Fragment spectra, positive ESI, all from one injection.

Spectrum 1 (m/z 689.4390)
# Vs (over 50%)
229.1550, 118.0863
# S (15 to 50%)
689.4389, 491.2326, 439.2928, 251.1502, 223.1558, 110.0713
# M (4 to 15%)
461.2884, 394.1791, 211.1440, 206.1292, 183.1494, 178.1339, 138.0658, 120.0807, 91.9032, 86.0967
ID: [M+H]+ of C34H56N8O7; a weak lead is CC(C)CC(NC(=O)C1CCCN1C(=O)C(CC(C)C)NC(=O)C1CCCN1C(=O)C(CC(C)C)NC(=O)C(N)Cc1cnc[nH]1)C(=O)O or something close to it. Estimated probability 0.51. Retention 3.0 min.
Possible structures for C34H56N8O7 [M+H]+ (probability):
CC(C)CC(NC(=O)C1CCCN1C(=O)C(CC(C)C)NC(=O)C1CCCN1C(=O)C(CC(C)C)NC(=O)C(N)Cc1cnc[nH]1)C(=O)O, p=15%
CC(C)CC(N)C(=O)NC(Cc1cnc[nH]1)C(=O)NC(CC(C)C)C(=O)N1CCCC1C(=O)NC(CC(C)C)C(=O)N1CCCC1C(=O)O, p=4%
none of these, p=81%
Annotated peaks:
689.4389 C34H57N8O7+ (precursor)
229.1550 C11H21N2O3+
223.1558 C11H19N4O+
211.1440 C11H19N2O2+
206.1292 C11H16N3O+
183.1494 C10H19N2O+
178.1339 C10H16N3+
138.0658 C6H8N3O+
120.0807 C8H10N+
118.0863 C5H12NO2+
110.0713 C5H8N3+
86.0967 C5H12N+

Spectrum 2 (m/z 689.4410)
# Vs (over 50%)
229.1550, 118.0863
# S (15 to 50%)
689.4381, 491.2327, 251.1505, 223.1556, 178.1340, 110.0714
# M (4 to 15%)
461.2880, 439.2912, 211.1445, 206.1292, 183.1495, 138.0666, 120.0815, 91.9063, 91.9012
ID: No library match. No confident formula. Small ions: 118.0863 C5H12NO2+, 110.0714 C5H8N3+. Commonly read as 110.0714 (histidine immonium), though other structures fit. Retention 3.0 min.

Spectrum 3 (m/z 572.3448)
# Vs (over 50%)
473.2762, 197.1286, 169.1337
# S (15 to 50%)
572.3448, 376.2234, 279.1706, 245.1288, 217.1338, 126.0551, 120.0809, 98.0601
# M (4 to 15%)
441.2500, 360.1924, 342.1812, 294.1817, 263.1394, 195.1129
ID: [M+H]+ of C30H45N5O6; a weak lead is CC(C)CC(NC(=O)C(Cc1ccccc1)NC(=O)C1CCCN1C(=O)C1CCCN1C(=O)C(N)C(C)C)C(=O)O or something close to it. Estimated probability 0.57. Retention 3.0 min.
Possible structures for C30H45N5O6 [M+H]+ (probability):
CC(C)CC(NC(=O)C(Cc1ccccc1)NC(=O)C1CCCN1C(=O)C1CCCN1C(=O)C(N)C(C)C)C(=O)O, p=57%
CCC(C)C(NC(=O)C(Cc1ccccc1)NC(=O)C1CCCN1C(=O)C1CCCN1C(=O)C(N)C(C)C)C(=O)O (in silico), p=5%
none of these, p=38%
Annotated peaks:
572.3448 C30H46N5O6+ (precursor)
473.2762 C25H37N4O5+ (C5H9NO lost)
441.2500 C24H33N4O4+
376.2234 C20H30N3O4+
360.1924 C19H26N3O4+
342.1812 C19H24N3O3+
294.1817 C15H24N3O3+
279.1706 C15H23N2O3+
263.1394 C14H19N2O3+
245.1288 C14H17N2O2+
217.1338 C13H17N2O+
197.1286 C10H17N2O2+
195.1129 C10H15N2O2+
169.1337 C9H17N2O+
126.0551 C6H8NO2+
120.0809 C8H10N+
98.0601 C5H8NO+

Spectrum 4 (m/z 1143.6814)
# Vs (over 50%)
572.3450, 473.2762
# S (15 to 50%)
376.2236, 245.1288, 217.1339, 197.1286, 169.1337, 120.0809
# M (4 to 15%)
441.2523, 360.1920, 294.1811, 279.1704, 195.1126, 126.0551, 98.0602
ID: Ion formula C60H91N10O12+; adduct and structure open. Likely class: Polypeptides. Estimated probability 0.95. Retention 3.0 min.
Annotated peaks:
294.1811 C15H24N3O3+
279.1704 C15H23N2O3+
245.1288 C14H17N2O2+
217.1339 C13H17N2O+
197.1286 C10H17N2O2+
195.1126 C10H15N2O2+
169.1337 C9H17N2O+
126.0551 C6H8NO2+
120.0809 C8H10N+
98.0602 C5H8NO+

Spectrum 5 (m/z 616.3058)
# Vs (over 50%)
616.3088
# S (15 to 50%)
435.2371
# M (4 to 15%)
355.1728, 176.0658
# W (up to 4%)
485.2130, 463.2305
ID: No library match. Tentative formulas, best first: C32H46N3O7S+ (score 0.08, explains 94%). Retention 3.0 min.

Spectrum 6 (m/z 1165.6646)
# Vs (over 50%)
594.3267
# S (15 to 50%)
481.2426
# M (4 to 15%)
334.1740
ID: Ion formula C60H90N10NaO12+; adduct and structure open. Another ion of the same compound would help confirm this. Much of the strong signal is not assigned to this ion. Retention 3.0 min.

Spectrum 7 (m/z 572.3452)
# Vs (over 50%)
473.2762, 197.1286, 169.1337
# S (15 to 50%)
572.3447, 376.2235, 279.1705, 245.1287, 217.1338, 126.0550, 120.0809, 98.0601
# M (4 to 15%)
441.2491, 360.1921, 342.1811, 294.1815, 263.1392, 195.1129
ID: [M+H]+ of C30H45N5O6; a weak lead is CC(C)CC(NC(=O)C(Cc1ccccc1)NC(=O)C1CCCN1C(=O)C1CCCN1C(=O)C(N)C(C)C)C(=O)O or something close to it. Estimated probability 0.57. Retention 3.1 min.
Possible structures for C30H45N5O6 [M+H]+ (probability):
CC(C)CC(NC(=O)C(Cc1ccccc1)NC(=O)C1CCCN1C(=O)C1CCCN1C(=O)C(N)C(C)C)C(=O)O, p=57%
CCC(C)C(NC(=O)C(Cc1ccccc1)NC(=O)C1CCCN1C(=O)C1CCCN1C(=O)C(N)C(C)C)C(=O)O (in silico), p=5%
none of these, p=38%
Annotated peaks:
572.3447 C30H46N5O6+ (precursor)
473.2762 C25H37N4O5+ (C5H9NO lost)
441.2491 C24H33N4O4+
376.2235 C20H30N3O4+
360.1921 C19H26N3O4+
342.1811 C19H24N3O3+
294.1815 C15H24N3O3+
279.1705 C15H23N2O3+
263.1392 C14H19N2O3+
245.1287 C14H17N2O2+
217.1338 C13H17N2O+
197.1286 C10H17N2O2+
195.1129 C10H15N2O2+
169.1337 C9H17N2O+
126.0550 C6H8NO2+
120.0809 C8H10N+
98.0601 C5H8NO+

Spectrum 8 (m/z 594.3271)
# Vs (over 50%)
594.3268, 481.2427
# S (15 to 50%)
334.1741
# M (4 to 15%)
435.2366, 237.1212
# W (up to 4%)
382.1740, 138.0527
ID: [M+Na]+ of C30H45N5O6; a weak lead is CC(C)CC(NC(=O)C(Cc1ccccc1)NC(=O)C1CCCN1C(=O)C1CCCN1C(=O)C(N)C(C)C)C(=O)O or something close to it. Estimated probability 0.52. Retention 3.1 min.
Possible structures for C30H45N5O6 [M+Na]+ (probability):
CC(C)CC(NC(=O)C(Cc1ccccc1)NC(=O)C1CCCN1C(=O)C1CCCN1C(=O)C(N)C(C)C)C(=O)O, p=37%
CCC(C)C(NC(=O)C(Cc1ccccc1)NC(=O)C1CCCN1C(=O)C1CCCN1C(=O)C(N)C(C)C)C(=O)O (in silico), p=7%
none of these, p=56%
Annotated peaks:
594.3268 C30H45N5NaO6+ (precursor)
481.2427 C24H34N4NaO5+
435.2366 C23H32N4NaO3+
334.1741 C15H25N3NaO4+
237.1212 C10H18N2NaO3+
138.0527 C5H9NNaO2+

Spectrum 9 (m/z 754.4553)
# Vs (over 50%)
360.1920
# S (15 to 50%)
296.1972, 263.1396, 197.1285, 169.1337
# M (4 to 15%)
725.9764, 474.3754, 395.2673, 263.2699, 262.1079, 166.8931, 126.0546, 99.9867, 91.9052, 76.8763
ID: Best ion formula, uncertain: C39H60N7O8+. Estimated probability 0.69. Retention 3.1 min.
Possible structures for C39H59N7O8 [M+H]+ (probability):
CC(C)C(NC(=O)C1CCCN1)C(=O)NC(C(=O)NC(C(=O)N1CCCC1C(=O)N1CCCC1C(=O)NC(Cc1ccccc1)C(=O)O)C(C)C)C(C)C (in silico), p=7%
CC(C)C(N)C(=O)N1CCCC1C(=O)NC(C(=O)NC(C(=O)N1CCCC1C(=O)N1CCCC1C(=O)NC(Cc1ccccc1)C(=O)O)C(C)C)C(C)C (in silico), p=3%
none of these, p=90%
Annotated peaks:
296.1972 C15H26N3O3+
263.1396 C14H19N2O3+
197.1285 C10H17N2O2+
169.1337 C9H17N2O+
126.0546 C6H8NO2+

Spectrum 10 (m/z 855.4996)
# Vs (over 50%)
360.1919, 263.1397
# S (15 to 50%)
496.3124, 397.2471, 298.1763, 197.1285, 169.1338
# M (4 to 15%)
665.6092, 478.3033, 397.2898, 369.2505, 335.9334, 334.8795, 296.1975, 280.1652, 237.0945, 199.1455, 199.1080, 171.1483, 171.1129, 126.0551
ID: [M+H]+ of C43H66N8O10; a weak lead is CC(C)C(NC(=O)C(NC(=O)C1CCCN1C(=O)C(N)C(C)O)C(C)C)C(=O)NC(C(=O)N1CCCC1C(=O)N1CCCC1C(=O)NC(Cc1ccccc1)C(=O)O)C(C)C or something close to it. Estimated probability 0.63. Retention 3.1 min.
Possible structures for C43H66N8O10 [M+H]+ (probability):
CC(C)C(NC(=O)C(NC(=O)C1CCCN1C(=O)C(N)C(C)O)C(C)C)C(=O)NC(C(=O)N1CCCC1C(=O)N1CCCC1C(=O)NC(Cc1ccccc1)C(=O)O)C(C)C, p=63%
none of these, p=37%
Annotated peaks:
397.2471 C20H29N8O+
360.1919 C19H26N3O4+
298.1763 C14H24N3O4+
296.1975 C15H26N3O3+
280.1652 C14H22N3O3+
263.1397 C14H19N2O3+
199.1080 C9H15N2O3+
197.1285 C10H17N2O2+
171.1129 C8H15N2O2+
169.1338 C9H17N2O+
126.0551 C6H8NO2+

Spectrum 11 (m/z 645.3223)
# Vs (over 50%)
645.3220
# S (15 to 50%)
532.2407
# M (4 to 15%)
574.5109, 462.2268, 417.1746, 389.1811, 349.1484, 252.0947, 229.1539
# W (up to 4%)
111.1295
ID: C29H46N6NaO9+; most likely C29H46N6O9 as [M+Na]+. No structure assigned. Estimated probability 0.75. Retention 3.2 min.

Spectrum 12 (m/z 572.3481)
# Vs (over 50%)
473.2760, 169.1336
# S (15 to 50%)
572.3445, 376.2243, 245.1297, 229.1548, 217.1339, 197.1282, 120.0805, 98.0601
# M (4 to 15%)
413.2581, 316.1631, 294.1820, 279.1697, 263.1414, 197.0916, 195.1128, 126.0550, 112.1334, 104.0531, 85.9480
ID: [M+H]+ of C30H45N5O6; a weak lead is CC(C)CC(NC(=O)C(Cc1ccccc1)NC(=O)C1CCCN1C(=O)C1CCCN1C(=O)C(N)C(C)C)C(=O)O or something close to it. Estimated probability 0.56. Retention 3.2 min.
Possible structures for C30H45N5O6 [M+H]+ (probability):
CC(C)CC(NC(=O)C(Cc1ccccc1)NC(=O)C1CCCN1C(=O)C1CCCN1C(=O)C(N)C(C)C)C(=O)O, p=56%
CCC(C)C(NC(=O)C(Cc1ccccc1)NC(=O)C1CCCN1C(=O)C1CCCN1C(=O)C(N)C(C)C)C(=O)O (in silico), p=5%
none of these, p=39%
Annotated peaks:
572.3445 C30H46N5O6+ (precursor)
473.2760 C25H37N4O5+ (C5H9NO lost)
413.2581 C28H33N2O+
376.2243 C20H30N3O4+
294.1820 C15H24N3O3+
279.1697 C15H23N2O3+
245.1297 C14H17N2O2+
229.1548 C11H21N2O3+
217.1339 C13H17N2O+
197.1282 C10H17N2O2+
197.0916 C9H13N2O3+
195.1128 C10H15N2O2+
169.1336 C9H17N2O+
126.0550 C6H8NO2+
120.0805 C8H10N+
98.0601 C5H8NO+

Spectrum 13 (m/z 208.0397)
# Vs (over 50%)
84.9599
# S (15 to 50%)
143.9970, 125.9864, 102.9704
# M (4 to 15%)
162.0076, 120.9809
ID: Likely calcium adduct ion: CaC7H10N3O2+. Estimated probability 0.80. Retention 4.7 min.

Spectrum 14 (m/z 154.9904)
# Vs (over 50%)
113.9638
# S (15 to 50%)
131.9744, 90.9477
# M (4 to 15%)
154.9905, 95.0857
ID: Likely iron adduct ion: FeC4H7N2O+. Estimated probability 0.92. Retention 4.7 min.

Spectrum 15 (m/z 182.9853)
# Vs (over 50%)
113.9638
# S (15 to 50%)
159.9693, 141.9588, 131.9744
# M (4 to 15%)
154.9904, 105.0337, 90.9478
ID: Reads as inorganic or metal-containing ion. Estimated probability 0.80. Retention 4.8 min.

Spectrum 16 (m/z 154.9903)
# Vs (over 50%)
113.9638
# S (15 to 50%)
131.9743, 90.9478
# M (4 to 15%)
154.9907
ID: Reads as inorganic or metal-containing ion. Estimated probability 0.80. Retention 4.9 min.

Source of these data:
Species: Bacillus subtilis
Acquired on: Q Exactive
Study design: Bacillus subtilis variants recovered before (pre-ST) and after (post-ST) coculture with the soil fungus Setophoma terrestris were profiled by LC-MS/MS. The study asks how the metabolome changed, notably lipopeptides, and what drives the gain of antifungal activity. Many runs here (Bsub4_N) are bioactivity-guided fractions.
Dataset: Bacillus-Fungus interaction IV
MassIVE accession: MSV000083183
